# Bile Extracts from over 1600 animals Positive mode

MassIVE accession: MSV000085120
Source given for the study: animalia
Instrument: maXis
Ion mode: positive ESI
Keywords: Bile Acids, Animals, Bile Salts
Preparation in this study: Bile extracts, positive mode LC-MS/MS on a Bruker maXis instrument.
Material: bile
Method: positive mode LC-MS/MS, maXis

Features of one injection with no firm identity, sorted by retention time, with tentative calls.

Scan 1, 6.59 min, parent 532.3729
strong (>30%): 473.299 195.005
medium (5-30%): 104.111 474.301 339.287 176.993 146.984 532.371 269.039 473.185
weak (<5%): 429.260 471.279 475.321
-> Tentatively the lipid LPC O-18:0 (C26H56NO6P, [M+Na]+). (p = 0.55).
Assigned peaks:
  532.371 C26H56NNaO6P+ precursor
  473.299 C23H47NaO6P+ loss of C3H9N
  146.984 C4H4O4P+

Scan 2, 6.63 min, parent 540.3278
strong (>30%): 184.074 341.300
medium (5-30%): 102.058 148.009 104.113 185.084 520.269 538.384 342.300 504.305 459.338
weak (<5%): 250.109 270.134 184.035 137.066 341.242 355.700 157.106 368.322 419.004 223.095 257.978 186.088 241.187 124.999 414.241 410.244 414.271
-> Best ion formula, uncertain: C25H51NO9P+. A better scan would help confirm this. (p = 0.82).
Possible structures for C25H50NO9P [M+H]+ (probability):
  CCCCCCCCCCCCCCCCCC(=O)OCC(O)COP(=O)(O)OCC(NC)C(=O)O 0.26
  CCCCCCCCCCCCCCCCCC(=O)OCC(O)COP(=O)(O)OCC(N)C(=O)OC 0.16
  CCCCCCCCCCCCCCCCCC(=O)OCC(O)COP(=O)(O)OC(C)C(N)C(=O)O 0.15
  not listed 0.43
Assigned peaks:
  504.305 C25H47NO7P+ loss of 2 H2O
  270.134 C13H20NO5+
  250.109 C13H16NO4+
  184.035 C4H11NO5P+

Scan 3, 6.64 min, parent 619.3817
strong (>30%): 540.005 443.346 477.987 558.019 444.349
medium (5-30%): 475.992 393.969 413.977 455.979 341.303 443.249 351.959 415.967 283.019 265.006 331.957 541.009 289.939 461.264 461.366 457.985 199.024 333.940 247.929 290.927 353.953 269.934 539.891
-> Best ion formula, uncertain: C33H56NaO9+. Much of the strong signal is not assigned to this ion.

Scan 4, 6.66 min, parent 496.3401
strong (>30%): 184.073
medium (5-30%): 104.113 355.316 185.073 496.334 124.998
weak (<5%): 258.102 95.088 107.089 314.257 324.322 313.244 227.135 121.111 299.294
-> The ion is C24H51NO7P+. A better scan would help confirm this. (p = 0.97).
Assigned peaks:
  496.334 C24H51NO7P+ precursor
  184.073 C5H15NO4P+
  124.998 C2H6O4P+

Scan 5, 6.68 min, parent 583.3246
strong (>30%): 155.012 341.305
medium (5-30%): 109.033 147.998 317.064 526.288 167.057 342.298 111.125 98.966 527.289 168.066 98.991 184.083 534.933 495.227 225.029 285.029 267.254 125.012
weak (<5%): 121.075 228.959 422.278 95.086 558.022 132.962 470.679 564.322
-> Likely the lipid LPI 18:0 (C27H53O12P, [M+H-H2O]+). A better scan would help confirm this. (p = 0.79).
Assigned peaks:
  341.305 C21H41O3+
  225.029 C10H10O4P+
  95.086 C7H11+

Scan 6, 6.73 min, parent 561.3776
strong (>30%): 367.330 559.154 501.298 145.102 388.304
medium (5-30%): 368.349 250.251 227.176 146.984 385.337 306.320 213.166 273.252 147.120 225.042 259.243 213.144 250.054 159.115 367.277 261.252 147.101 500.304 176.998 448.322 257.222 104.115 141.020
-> Best ion formula, uncertain: C33H53O7+. A better scan would help confirm this. Much of the strong signal is not assigned to this ion.

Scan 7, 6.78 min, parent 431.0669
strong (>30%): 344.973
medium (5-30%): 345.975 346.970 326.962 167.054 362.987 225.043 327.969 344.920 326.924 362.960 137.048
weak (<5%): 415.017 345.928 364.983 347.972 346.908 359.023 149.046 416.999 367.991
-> Reads as inorganic or metal-containing ion. (p = 0.80)

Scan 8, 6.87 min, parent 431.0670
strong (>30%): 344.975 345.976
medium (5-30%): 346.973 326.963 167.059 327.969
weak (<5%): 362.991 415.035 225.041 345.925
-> Reads as inorganic or metal-containing ion. (p = 0.80)

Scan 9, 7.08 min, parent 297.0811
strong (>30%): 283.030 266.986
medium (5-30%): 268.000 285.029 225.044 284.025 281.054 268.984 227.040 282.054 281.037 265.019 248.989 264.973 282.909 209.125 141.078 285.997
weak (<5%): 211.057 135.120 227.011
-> Best ion formula, uncertain: C14H12F3N2O2+. A better scan would help confirm this. Much of the strong signal is not assigned to this ion.

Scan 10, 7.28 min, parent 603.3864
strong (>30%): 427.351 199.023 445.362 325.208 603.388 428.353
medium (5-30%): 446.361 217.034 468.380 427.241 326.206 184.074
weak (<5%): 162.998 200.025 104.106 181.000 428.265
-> Likely formula C33H56O8 ([M+Na]+, ion C33H56NaO8+). A better scan would help confirm this. (p = 0.73).
Assigned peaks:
  603.388 C33H56NaO8+ precursor
  445.362 C27H50NaO3+
  427.351 C27H48NaO2+
  427.241 C24H36NaO5+
  217.034 C8H9O7+
  199.023 C8H7O6+

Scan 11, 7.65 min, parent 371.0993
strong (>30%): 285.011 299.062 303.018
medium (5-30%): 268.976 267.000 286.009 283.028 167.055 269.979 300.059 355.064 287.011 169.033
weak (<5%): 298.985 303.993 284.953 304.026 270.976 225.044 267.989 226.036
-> Reads as siloxane background ion. (p = 0.95)

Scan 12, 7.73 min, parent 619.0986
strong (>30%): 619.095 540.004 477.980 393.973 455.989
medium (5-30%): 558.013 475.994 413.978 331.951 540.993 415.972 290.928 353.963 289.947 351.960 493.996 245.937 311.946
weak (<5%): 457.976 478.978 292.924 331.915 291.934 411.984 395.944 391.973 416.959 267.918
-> Reads as inorganic or metal-containing ion. (p = 0.80)

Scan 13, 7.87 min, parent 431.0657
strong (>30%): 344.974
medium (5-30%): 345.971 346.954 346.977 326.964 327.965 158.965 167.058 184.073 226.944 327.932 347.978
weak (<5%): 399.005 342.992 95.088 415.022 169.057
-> Reads as inorganic or metal-containing ion. (p = 0.80)

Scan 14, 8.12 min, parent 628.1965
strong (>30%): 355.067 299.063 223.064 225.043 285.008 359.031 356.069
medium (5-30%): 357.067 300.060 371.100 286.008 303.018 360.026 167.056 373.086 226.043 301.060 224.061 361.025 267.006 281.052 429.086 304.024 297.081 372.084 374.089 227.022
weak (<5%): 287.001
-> Reads as siloxane background ion. (p = 0.95)

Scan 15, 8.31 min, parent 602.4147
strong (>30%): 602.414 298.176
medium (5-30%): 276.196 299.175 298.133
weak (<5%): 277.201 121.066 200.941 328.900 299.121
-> Tentative formulas, best first: C30H62NNaO7P+ (85% of fragment height); C34H56N3O6+ (77% of fragment height). Top candidate: [M+Na]+ of C30H62NO7P. Assuming C30H62NNaO7P+: main product ions: 276.196 C17H26NO2+, 121.066 C8H9O+.
